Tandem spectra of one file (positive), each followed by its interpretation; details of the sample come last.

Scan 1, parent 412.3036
mz 71.085 | intensity 6 | annotation C5H11+
mz 85.101 | intensity 6 | annotation C6H13+
mz 117.054 | intensity 26 | annotation C5H9O3+
mz 121.064 | intensity 6 | annotation C8H9O+
mz 149.096 | intensity 6 | annotation C10H13O+
mz 173.132 | intensity 7 | annotation C13H17+
mz 219.174 | intensity 91 | annotation C15H23O+
mz 255.122 | intensity 9 | annotation C13H19O5+
mz 376.317 | intensity 100
mz 394.278 | intensity 6
Assignment: Best ion formula, uncertain: C23H42NO5+. A better scan would help confirm this. Estimated probability 0.75. RT = 1212 s

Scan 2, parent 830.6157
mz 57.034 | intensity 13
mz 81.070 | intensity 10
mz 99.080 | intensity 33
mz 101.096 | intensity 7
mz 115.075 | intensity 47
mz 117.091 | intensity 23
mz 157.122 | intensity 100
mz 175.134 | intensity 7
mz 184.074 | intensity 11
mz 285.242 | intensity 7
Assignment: Low-mass fragments fit 157.122 C9H17O2+, 117.091 C6H13O2+, 115.075 C6H11O2+, 101.096 C6H13O+, 99.080 C6H11O+, 81.070 C6H9+, 57.034 C3H5O+. RT = 1214 s

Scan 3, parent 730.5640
mz 57.070 | intensity 7 | annotation C4H9+
mz 59.049 | intensity 100 | annotation C3H7O+
mz 101.096 | intensity 5 | annotation C6H13O+
mz 115.075 | intensity 4
mz 115.111 | intensity 38 | annotation C7H15O+
mz 117.091 | intensity 31 | annotation C6H13O2+
mz 173.153 | intensity 63 | annotation C10H21O2+
mz 175.132 | intensity 5 | annotation C9H19O3+
mz 184.073 | intensity 6
mz 730.566 | intensity 7 | annotation precursor
Assignment: Likely formula C37H76O12 ([M+NH4]+, ion C37H80NO12+). Likely class: Organooxygen compounds. Estimated probability 0.86. RT = 1218 s.
Chance of each structure for C37H76O12 [M+NH4]+: CCCCOCC(C)OCC(C)OCC(C)OCC(C)OCC(C)OCC(C)OCC(C)OCC(C)OCC(C)OCC(C)OCC(C)O 0.35; CCCCOC(C)COC(C)COC(C)COC(C)COC(C)COC(C)COC(C)COC(C)COC(C)COC(C)COC(C)CO 0.20; CCCCOCCCOCCCOCCCOCCCOCCCOCCCOCCCOCCCOCCCOCCCOCCCO 0.03; none of these 0.42

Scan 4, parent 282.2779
mz 83.085 | intensity 16 | annotation C6H11+
mz 95.085 | intensity 13 | annotation C7H11+
mz 97.101 | intensity 21 | annotation C7H13+
mz 111.117 | intensity 15 | annotation C8H15+
mz 114.091 | intensity 15 | annotation C6H12NO+
mz 135.117 | intensity 16 | annotation C10H15+
mz 149.132 | intensity 14 | annotation C11H17+
mz 247.242 | intensity 45 | annotation C18H31+ loss of H2O + NH3
mz 265.252 | intensity 38 | annotation C18H33O+ loss of NH3
mz 282.279 | intensity 100 | annotation precursor
Assignment: Tentatively the lipid FA 18:1 amide (C18H35NO, [M+H]+). Estimated probability 0.51. RT = 1218 s

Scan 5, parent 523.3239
mz 245.153 | intensity 19 | annotation C16H21O2+
mz 299.199 | intensity 29 | annotation C20H27O2+
mz 325.157 | intensity 30
mz 327.193 | intensity 21
mz 343.169 | intensity 56
mz 383.219 | intensity 19
mz 427.283 | intensity 33 | annotation C27H39O4+ loss of C2H8O4
mz 437.267 | intensity 58 | annotation C28H37O4+ loss of CH10O4
mz 443.334 | intensity 23
mz 455.278 | intensity 100 | annotation C28H39O5+ loss of CH8O3
Assignment: Likely formula C29H46O8 ([M+H]+, ion C29H47O8+). Estimated probability 0.73. RT = 1222 s

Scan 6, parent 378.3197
mz 57.070 | intensity 12 | annotation C4H9+
mz 71.085 | intensity 19 | annotation C5H11+
mz 85.101 | intensity 20 | annotation C6H13+
mz 107.070 | intensity 8 | annotation C4H11O3+
mz 117.054 | intensity 100 | annotation C5H9O3+
mz 147.065 | intensity 4 | annotation C6H11O4+
mz 179.091 | intensity 27 | annotation C7H15O5+
Assignment: Tentatively methyl 2-[2-(2-tridecoxyethoxy)ethoxy]acetate, CCCCCCCCCCCCCOCCOCCOCC(=O)OC or a related isomer (C20H40O5, [M+NH4]+). Estimated probability 0.53. RT = 1227 s.
Chance of each structure for C20H40O5 [M+NH4]+: methyl 2-[2-(2-tridecoxyethoxy)ethoxy]acetate, CCCCCCCCCCCCCOCCOCCOCC(=O)OC 0.53; none of these 0.47

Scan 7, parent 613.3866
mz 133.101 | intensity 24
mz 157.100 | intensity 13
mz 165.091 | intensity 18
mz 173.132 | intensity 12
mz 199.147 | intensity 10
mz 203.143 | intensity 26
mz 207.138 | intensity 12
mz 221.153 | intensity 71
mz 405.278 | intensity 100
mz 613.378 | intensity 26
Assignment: Low-mass fragments fit 173.132 C13H17+, 157.100 C12H13+, 133.101 C10H13+. RT = 1230 s

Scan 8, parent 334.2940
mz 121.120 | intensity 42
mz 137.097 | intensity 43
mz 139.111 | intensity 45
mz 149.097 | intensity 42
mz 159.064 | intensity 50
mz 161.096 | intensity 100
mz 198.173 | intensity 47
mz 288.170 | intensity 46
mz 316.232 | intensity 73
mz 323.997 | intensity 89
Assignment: Best ion formula, uncertain: C18H40NO4+. This ion alone may not settle the call. RT = 1233 s

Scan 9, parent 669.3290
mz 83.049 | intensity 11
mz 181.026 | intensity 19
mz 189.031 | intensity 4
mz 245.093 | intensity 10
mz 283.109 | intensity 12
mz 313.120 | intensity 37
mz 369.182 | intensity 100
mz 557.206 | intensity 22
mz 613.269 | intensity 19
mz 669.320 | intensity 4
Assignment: Precursor loses C4H8 to 613.269. Low-mass fragments fit 83.049 C5H7O+. RT = 1235 s

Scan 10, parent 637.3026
mz 147.117 | intensity 10 | annotation C11H15+
mz 239.047 | intensity 8 | annotation C11H12O4P+
mz 337.023 | intensity 45 | annotation C11H15O8P2+
mz 393.086 | intensity 68 | annotation C15H23O8P2+
mz 394.089 | intensity 16
mz 469.117 | intensity 17 | annotation C21H27O8P2+
mz 525.180 | intensity 76 | annotation C25H35O8P2+
mz 526.183 | intensity 34
mz 581.242 | intensity 100 | annotation C29H43O8P2+ loss of C4H8
mz 582.246 | intensity 51
Assignment: Best ion formula, uncertain: C33H51O8P2+. Estimated probability 0.58. RT = 1237 s.
Chance of each structure for C33H50O8P2 [M+H]+: CC(C)(C)c1ccc(OP2(=O)OCC3(CO2)COP(=O)(Oc2ccc(C(C)(C)C)cc2C(C)(C)C)OC3)c(C(C)(C)C)c1 0.47; none of these 0.53

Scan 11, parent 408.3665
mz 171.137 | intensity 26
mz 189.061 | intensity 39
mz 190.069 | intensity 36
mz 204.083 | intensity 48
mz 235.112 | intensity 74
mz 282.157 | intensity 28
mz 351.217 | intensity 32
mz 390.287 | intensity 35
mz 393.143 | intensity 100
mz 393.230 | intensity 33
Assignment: Low-mass fragments fit 171.137 C10H19O2+. RT = 1237 s

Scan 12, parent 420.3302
mz 90.045 | intensity 4
mz 94.054 | intensity 5
mz 95.085 | intensity 5 | annotation C7H11+
mz 148.119 | intensity 5
mz 171.138 | intensity 100 | annotation C10H19O2+
mz 175.110 | intensity 4
mz 239.179 | intensity 5
mz 303.192 | intensity 5
mz 360.244 | intensity 5
mz 402.245 | intensity 7
Assignment: The ion is C22H46NO6+. A better scan would help confirm this. Estimated probability 0.95. RT = 1238 s

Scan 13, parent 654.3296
mz 158.098 | intensity 6
mz 294.161 | intensity 6
mz 356.406 | intensity 6
mz 376.321 | intensity 9 | annotation C24H42NO2+
mz 393.087 | intensity 11 | annotation C18H21NO5P2+•
mz 394.830 | intensity 6
mz 525.177 | intensity 34
mz 551.482 | intensity 6
mz 581.242 | intensity 100 | annotation C29H43O8P2+ loss of C4H11N
mz 637.303 | intensity 17 | annotation C33H51O8P2+ loss of NH3
Assignment: Best ion formula, uncertain: C33H54NO8P2+. Estimated probability 0.58. RT = 1239 s.
Chance of each structure for C33H50O8P2 [M+NH4]+: CC(C)(C)c1ccc(OP2(=O)OCC3(CO2)COP(=O)(Oc2ccc(C(C)(C)C)cc2C(C)(C)C)OC3)c(C(C)(C)C)c1 0.32; none of these 0.68

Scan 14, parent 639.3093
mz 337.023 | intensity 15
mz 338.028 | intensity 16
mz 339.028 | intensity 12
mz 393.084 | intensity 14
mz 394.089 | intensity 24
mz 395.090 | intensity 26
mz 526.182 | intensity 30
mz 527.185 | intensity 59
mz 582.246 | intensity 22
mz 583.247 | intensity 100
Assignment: Best ion formula, uncertain: C33H51O8P2+. The selected precursor is its M+2 isotope peak. RT = 1239 s

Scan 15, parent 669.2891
mz 533.253 | intensity 31
mz 537.290 | intensity 16
mz 538.294 | intensity 21 | annotation C35H40NO4+
mz 565.280 | intensity 56 | annotation C34H37N4O4+
mz 577.245 | intensity 16
mz 582.285 | intensity 100 | annotation C36H40NO6+ loss of CHN3O2
mz 591.261 | intensity 20
mz 609.269 | intensity 36 | annotation C35H37N4O6+ loss of C2H4O2
mz 651.280 | intensity 22 | annotation C37H39N4O7+ loss of H2O
mz 669.287 | intensity 21 | annotation precursor
Assignment: Best ion formula, uncertain: C37H41N4O8+. Estimated probability 0.65. RT = 1240 s

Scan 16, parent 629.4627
mz 67.054 | intensity 6 | annotation C5H7+
mz 81.070 | intensity 12 | annotation C6H9+
mz 95.085 | intensity 14 | annotation C7H11+
mz 109.101 | intensity 14 | annotation C8H13+
mz 123.116 | intensity 11 | annotation C9H15+
mz 243.210 | intensity 11 | annotation C18H27+
mz 260.237 | intensity 56 | annotation C18H30N+
mz 306.278 | intensity 38 | annotation C20H36NO+
mz 470.435 | intensity 100 | annotation C32H56NO+
mz 488.445 | intensity 59 | annotation C32H58NO2+
Assignment: Probably PE-Cer 32:3;O2, C34H65N2O6P, as [M+H]+. Estimated probability 0.90. RT = 1241 s

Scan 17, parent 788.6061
mz 57.070 | intensity 9 | annotation C4H9+
mz 59.049 | intensity 100 | annotation C3H7O+
mz 115.075 | intensity 7 | annotation C6H11O2+
mz 115.112 | intensity 36 | annotation C7H15O+
mz 117.091 | intensity 34 | annotation C6H13O2+
mz 133.028 | intensity 5 | annotation C8H5O2+
mz 173.153 | intensity 59 | annotation C10H21O2+
mz 184.073 | intensity 13 | annotation C9H12O4+•
mz 283.267 | intensity 5
mz 680.883 | intensity 7
Assignment: Likely formula C40H82O13 ([M+NH4]+, ion C40H86NO13+). Likely class: Organooxygen compounds. Estimated probability 0.84. RT = 1243 s.
Chance of each structure for C40H82O13 [M+NH4]+: CCCCOCC(C)OCC(C)OCC(C)OCC(C)OCC(C)OCC(C)OCC(C)OCC(C)OCC(C)OCC(C)OCC(C)OCC(C)O 0.40; CCCCOC(C)COC(C)COC(C)COC(C)COC(C)COC(C)COC(C)COC(C)COC(C)COC(C)COC(C)COC(C)CO 0.26; none of these 0.34

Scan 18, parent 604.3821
mz 87.044 | intensity 21 | annotation C4H7O2+
mz 119.086 | intensity 3
mz 121.065 | intensity 7 | annotation C8H9O+
mz 151.112 | intensity 3
mz 163.075 | intensity 16 | annotation C10H11O2+
mz 177.127 | intensity 94 | annotation C12H17O+ (*Cc1cc(C)c(O)c(C(C)(C)C)c1)
mz 207.101 | intensity 77 | annotation C12H15O3+
mz 219.137 | intensity 12 | annotation C14H19O2+ (*C(=O)CCc1cc(C)c(O)c(C(C)(C)C)c1)
mz 263.164 | intensity 100 | annotation C16H23O3+ (*CCOC(=O)CCc1cc(C)c(O)c(C(C)(C)C)c1)
mz 281.102 | intensity 15 | annotation C14H17O6+
Assignment: [M+NH4]+ of C34H50O8, probably Cc1cc(CCC(=O)OCCOCCOCCOC(=O)CCc2cc(C)c(O)c(C(C)(C)C)c2)cc(C(C)(C)C)c1O. Likely class: Benzene and substituted derivatives. Estimated probability 0.82. RT = 1246 s.
Chance of each structure for C34H50O8 [M+NH4]+: Cc1cc(CCC(=O)OCCOCCOCCOC(=O)CCc2cc(C)c(O)c(C(C)(C)C)c2)cc(C(C)(C)C)c1O 0.82; none of these 0.18

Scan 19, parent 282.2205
mz 83.085 | intensity 1 | annotation C6H11+
mz 97.101 | intensity 1 | annotation C7H13+
mz 111.117 | intensity 1 | annotation C8H15+
mz 122.071 | intensity 1
mz 135.117 | intensity 1 | annotation C10H15+
mz 171.104 | intensity 4 | annotation C12H13N+•
mz 247.241 | intensity 1
mz 254.171 | intensity 1
mz 265.253 | intensity 1
mz 282.221 | intensity 100 | annotation precursor
Assignment: Best ion formula, uncertain: C20H28N+. Estimated probability 0.85. RT = 1250 s

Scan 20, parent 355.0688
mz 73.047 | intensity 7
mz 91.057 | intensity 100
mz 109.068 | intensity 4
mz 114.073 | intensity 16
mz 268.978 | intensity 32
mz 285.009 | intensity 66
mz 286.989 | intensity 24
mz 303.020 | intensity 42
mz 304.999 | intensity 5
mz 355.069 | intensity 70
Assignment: Likely siloxane background ion. A better scan would help confirm this. Estimated probability 0.93. RT = 1252 s

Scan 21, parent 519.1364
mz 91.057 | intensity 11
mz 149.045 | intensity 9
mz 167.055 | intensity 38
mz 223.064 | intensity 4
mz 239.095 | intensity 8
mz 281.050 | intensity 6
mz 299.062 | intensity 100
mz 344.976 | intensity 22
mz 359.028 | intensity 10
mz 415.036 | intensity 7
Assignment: Likely siloxane background ion. Estimated probability 0.95. RT = 1254 s

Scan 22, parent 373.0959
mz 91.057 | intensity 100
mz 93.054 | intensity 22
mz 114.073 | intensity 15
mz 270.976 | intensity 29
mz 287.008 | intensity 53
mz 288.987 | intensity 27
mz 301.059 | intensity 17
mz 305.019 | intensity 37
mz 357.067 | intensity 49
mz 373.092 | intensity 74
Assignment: Low-mass fragments fit 93.054 C3H9O3+. RT = 1257 s

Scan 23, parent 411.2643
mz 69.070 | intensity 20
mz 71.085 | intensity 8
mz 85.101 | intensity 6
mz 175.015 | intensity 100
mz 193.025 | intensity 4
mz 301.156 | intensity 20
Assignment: Low-mass fragments fit 85.101 C6H13+, 71.085 C5H11+, 69.070 C5H9+. RT = 1259 s

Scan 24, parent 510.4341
mz 57.070 | intensity 5 | annotation C4H9+
mz 71.085 | intensity 13 | annotation C5H11+
mz 85.101 | intensity 14 | annotation C6H13+
mz 89.059 | intensity 100
mz 107.070 | intensity 8 | annotation C4H11O3+
mz 133.086 | intensity 100
mz 151.111 | intensity 16 | annotation C10H15O+
mz 177.112 | intensity 25
mz 218.246 | intensity 6
mz 283.174 | intensity 17 | annotation C12H27O7+
Assignment: Tentatively CCCCCCCCCCCCCCCOCCOCCOCCOCCOCCOCCO or a related isomer (C27H56O7, [M+NH4]+). Likely class: Organooxygen compounds. Estimated probability 0.62. RT = 1262 s.
Chance of each structure for C27H56O7 [M+NH4]+: CCCCCCCCCCCCCCCOCCOCCOCCOCCOCCOCCO 0.62; none of these 0.38

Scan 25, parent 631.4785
mz 81.070 | intensity 4 | annotation C6H9+
mz 95.085 | intensity 5 | annotation C7H11+
mz 119.085 | intensity 4 | annotation C9H11+
mz 133.101 | intensity 3
mz 245.226 | intensity 4 | annotation C18H29+
mz 252.232 | intensity 28 | annotation C16H30NO+
mz 262.253 | intensity 81 | annotation C18H32N+
mz 306.279 | intensity 4 | annotation C20H36NO+
mz 472.451 | intensity 100 | annotation C32H58NO+
mz 490.462 | intensity 42 | annotation C32H60NO2+
Assignment: Probably PE-Cer 32:2;O2, C34H67N2O6P, as [M+H]+. Estimated probability 0.73. RT = 1265 s

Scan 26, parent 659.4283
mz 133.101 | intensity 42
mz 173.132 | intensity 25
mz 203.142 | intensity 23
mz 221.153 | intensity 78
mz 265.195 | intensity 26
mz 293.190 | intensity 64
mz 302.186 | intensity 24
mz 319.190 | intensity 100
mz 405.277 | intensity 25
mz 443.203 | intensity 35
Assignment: Low-mass fragments fit 173.132 C13H17+, 133.101 C10H13+. RT = 1268 s

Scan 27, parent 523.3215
mz 159.065 | intensity 7 | annotation C7H11O4+
mz 181.047 | intensity 7 | annotation C7H10NaO4+
mz 365.266 | intensity 30 | annotation C20H38NaO4+
mz 366.272 | intensity 4
mz 381.299 | intensity 21 | annotation C23H41O4+
mz 403.281 | intensity 22 | annotation C23H40NaO4+
mz 404.284 | intensity 4
mz 463.302 | intensity 100 | annotation C25H44NaO6+ loss of C2H4O2
mz 464.305 | intensity 21
mz 523.323 | intensity 56 | annotation precursor
Assignment: Tentatively 2,3-diacetyloxypropyl 12-acetyloxyoctadecanoate, CCCCCCC(CCCCCCCCCCC(=O)OCC(COC(C)=O)OC(C)=O)OC(C)=O or a related isomer (C27H48O8, [M+Na]+). Estimated probability 0.52. RT = 1270 s.
Chance of each structure for C27H48O8 [M+Na]+: 2,3-diacetyloxypropyl 12-acetyloxyoctadecanoate, CCCCCCC(CCCCCCCCCCC(=O)OCC(COC(C)=O)OC(C)=O)OC(C)=O 0.37; 1,3-diacetyloxypropan-2-yl 12-acetyloxyoctadecanoate, CCCCCCC(CCCCCCCCCCC(=O)OC(COC(C)=O)COC(C)=O)OC(C)=O 0.07; CCCCCCCC(CCCCCCCCCC(=O)OCC(COC(C)=O)OC(C)=O)OC(C)=O 0.06; 2,3-diacetyloxypropyl 3-acetyloxyoctadecanoate, CCCCCCCCCCCCCCCC(CC(=O)OCC(COC(C)=O)OC(C)=O)OC(C)=O 0.03; none of these 0.47

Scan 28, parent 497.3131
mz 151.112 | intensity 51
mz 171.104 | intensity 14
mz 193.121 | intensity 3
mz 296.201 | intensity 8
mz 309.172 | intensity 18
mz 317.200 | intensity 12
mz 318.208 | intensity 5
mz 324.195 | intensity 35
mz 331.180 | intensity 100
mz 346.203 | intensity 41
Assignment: Formula candidates: C33H41N2O2+ 0.31. Low-mass fragments fit 151.112 C10H15O+. RT = 1270 s

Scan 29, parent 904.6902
mz 59.049 | intensity 19 | annotation C3H7O+
mz 115.111 | intensity 56 | annotation C7H15O+
mz 117.091 | intensity 54 | annotation C6H13O2+
mz 144.065 | intensity 12
mz 173.153 | intensity 100 | annotation C10H21O2+
mz 184.073 | intensity 27 | annotation C9H12O4+•
mz 190.070 | intensity 17 | annotation C7H12NO5+
mz 389.297 | intensity 5
mz 415.098 | intensity 8
mz 828.199 | intensity 6
Assignment: Best ion formula, uncertain: C46H98NO15+. Estimated probability 0.61. RT = 1275 s.
Chance of each structure for C46H94O15 [M+NH4]+: CCCCOCC(C)OCC(C)OCC(C)OCC(C)OCC(C)OCC(C)OCC(C)OCC(C)OCC(C)OCC(C)OCC(C)OCC(C)OCC(C)OCC(C)O 0.38; CCCCOC(C)COC(C)COC(C)COC(C)COC(C)COC(C)COC(C)COC(C)COC(C)COC(C)COC(C)COC(C)COC(C)COC(C)CO 0.11; none of these 0.51

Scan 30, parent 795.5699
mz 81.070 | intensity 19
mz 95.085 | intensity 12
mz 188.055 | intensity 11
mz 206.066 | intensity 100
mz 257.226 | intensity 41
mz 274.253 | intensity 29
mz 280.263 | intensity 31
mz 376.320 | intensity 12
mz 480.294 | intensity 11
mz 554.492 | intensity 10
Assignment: Low-mass fragments fit 95.085 C7H11+, 81.070 C6H9+. RT = 1276 s

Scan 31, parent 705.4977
mz 57.070 | intensity 3
mz 71.085 | intensity 15 | annotation C5H11+
mz 85.101 | intensity 10 | annotation C6H13+
mz 327.078 | intensity 66 | annotation C18H16O4P+
mz 453.218 | intensity 100 | annotation C27H34O4P+
mz 579.359 | intensity 63 | annotation C36H52O4P+
mz 705.502 | intensity 15 | annotation precursor
Assignment: Best ion formula, uncertain: C45H70O4P+. Likely class: Organic phosphoric acids and derivatives. Estimated probability 0.67. RT = 1277 s.
Chance of each structure for C45H69O4P [M+H]+: tris(2-nonylphenyl) phosphate, CCCCCCCCCc1ccccc1OP(=O)(Oc1ccccc1CCCCCCCCC)Oc1ccccc1CCCCCCCCC 0.09; tris[2-(7-methyloctyl)phenyl] phosphate, CC(C)CCCCCCc1ccccc1OP(=O)(Oc1ccccc1CCCCCCC(C)C)Oc1ccccc1CCCCCCC(C)C 0.07; tris(4-nonylphenyl) phosphate, CCCCCCCCCc1ccc(OP(=O)(Oc2ccc(CCCCCCCCC)cc2)Oc2ccc(CCCCCCCCC)cc2)cc1 0.07; CCCCCCC(C)(C)c1ccc(OP(=O)(Oc2ccc(C(C)(C)CCCCCC)cc2)Oc2ccc(C(C)(C)CCCCCC)cc2)cc1 (in silico) 0.04; none of these 0.73

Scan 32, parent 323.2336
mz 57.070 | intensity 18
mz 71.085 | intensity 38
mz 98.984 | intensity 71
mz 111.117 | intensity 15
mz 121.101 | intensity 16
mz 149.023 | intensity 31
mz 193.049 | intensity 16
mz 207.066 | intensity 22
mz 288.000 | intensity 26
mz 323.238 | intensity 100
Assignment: Best ion formula, uncertain: C16H36O4P+. RT = 1282 s

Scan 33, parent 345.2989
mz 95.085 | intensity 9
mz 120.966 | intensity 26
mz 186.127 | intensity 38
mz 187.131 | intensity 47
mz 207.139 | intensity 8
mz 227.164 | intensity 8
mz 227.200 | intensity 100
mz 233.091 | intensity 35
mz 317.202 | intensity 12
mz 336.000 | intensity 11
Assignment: Best ion formula, uncertain: C20H41O4+. RT = 1282 s

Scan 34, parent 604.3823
mz 87.044 | intensity 22 | annotation C4H7O2+
mz 121.064 | intensity 8 | annotation C8H9O+
mz 163.075 | intensity 17 | annotation C10H11O2+
mz 177.127 | intensity 100 | annotation C12H17O+ (*Cc1cc(C)c(O)c(C(C)(C)C)c1)
mz 207.101 | intensity 73 | annotation C12H15O3+
mz 219.138 | intensity 11 | annotation C14H19O2+ (*C(=O)CCc1cc(C)c(O)c(C(C)(C)C)c1)
mz 263.164 | intensity 91 | annotation C16H23O3+ (*CCOC(=O)CCc1cc(C)c(O)c(C(C)(C)C)c1)
Assignment: [M+NH4]+ of C34H50O8, probably Cc1cc(CCC(=O)OCCOCCOCCOC(=O)CCc2cc(C)c(O)c(C(C)(C)C)c2)cc(C(C)(C)C)c1O. Likely class: Benzene and substituted derivatives. Estimated probability 0.84. RT = 1286 s.
Chance of each structure for C34H50O8 [M+NH4]+: Cc1cc(CCC(=O)OCCOCCOCCOC(=O)CCc2cc(C)c(O)c(C(C)(C)C)c2)cc(C(C)(C)C)c1O 0.84; none of these 0.16

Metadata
Source given for the study: environmental samples
Acquired on: LTQ Orbitrap Elite
Material: bulk seawater dissolved organic matter
Extract: solid phase extraction, PPL 200 mg
Dataset: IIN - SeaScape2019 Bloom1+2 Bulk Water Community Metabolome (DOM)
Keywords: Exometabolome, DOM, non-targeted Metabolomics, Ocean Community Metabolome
